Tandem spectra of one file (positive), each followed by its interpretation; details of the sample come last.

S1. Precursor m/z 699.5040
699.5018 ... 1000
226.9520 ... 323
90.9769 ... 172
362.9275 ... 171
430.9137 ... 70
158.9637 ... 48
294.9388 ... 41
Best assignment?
Reads as inorganic or metal-containing ion. Eluted at 22.0 min.

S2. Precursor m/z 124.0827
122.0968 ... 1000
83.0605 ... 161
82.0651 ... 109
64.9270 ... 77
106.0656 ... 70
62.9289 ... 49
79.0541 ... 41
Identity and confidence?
No confident formula. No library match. Eluted at 21.9 min.

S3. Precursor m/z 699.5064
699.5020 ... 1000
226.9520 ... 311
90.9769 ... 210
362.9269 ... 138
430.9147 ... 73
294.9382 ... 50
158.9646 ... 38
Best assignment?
Reads as inorganic or metal-containing ion. Eluted at 21.9 min.

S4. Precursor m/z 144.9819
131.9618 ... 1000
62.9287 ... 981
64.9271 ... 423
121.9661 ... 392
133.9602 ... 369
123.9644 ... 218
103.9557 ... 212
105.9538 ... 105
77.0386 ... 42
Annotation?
Reads as inorganic or metal-containing ion. Eluted at 22.1 min.

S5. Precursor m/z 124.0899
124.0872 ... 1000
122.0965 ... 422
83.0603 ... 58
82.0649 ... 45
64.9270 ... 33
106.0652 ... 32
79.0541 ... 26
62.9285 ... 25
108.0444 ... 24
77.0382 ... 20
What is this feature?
No confident formula. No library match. Eluted at 22.0 min.

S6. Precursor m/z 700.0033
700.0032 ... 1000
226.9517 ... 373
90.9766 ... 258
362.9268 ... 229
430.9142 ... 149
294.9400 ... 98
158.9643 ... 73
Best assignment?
Reads as inorganic or metal-containing ion. Eluted at 21.9 min.

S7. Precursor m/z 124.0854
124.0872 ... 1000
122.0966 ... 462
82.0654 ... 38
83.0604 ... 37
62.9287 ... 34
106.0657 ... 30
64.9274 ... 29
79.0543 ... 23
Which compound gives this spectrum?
No confident formula. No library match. Eluted at 22.0 min.

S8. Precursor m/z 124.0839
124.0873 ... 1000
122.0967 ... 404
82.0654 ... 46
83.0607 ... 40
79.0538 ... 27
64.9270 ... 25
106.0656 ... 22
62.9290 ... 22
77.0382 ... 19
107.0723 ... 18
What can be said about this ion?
No confident formula. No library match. Eluted at 22.1 min.

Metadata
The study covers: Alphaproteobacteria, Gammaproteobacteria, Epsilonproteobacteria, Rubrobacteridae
Mass spectrometer: maXis
Study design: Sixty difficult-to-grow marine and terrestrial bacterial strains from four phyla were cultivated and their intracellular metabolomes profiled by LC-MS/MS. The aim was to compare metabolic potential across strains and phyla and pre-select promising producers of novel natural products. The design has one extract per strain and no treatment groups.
Sample: material: bacterial cells; method: C18 reversed phase, positive ESI, maXis QToF; extract: acetone extract of biomass
Data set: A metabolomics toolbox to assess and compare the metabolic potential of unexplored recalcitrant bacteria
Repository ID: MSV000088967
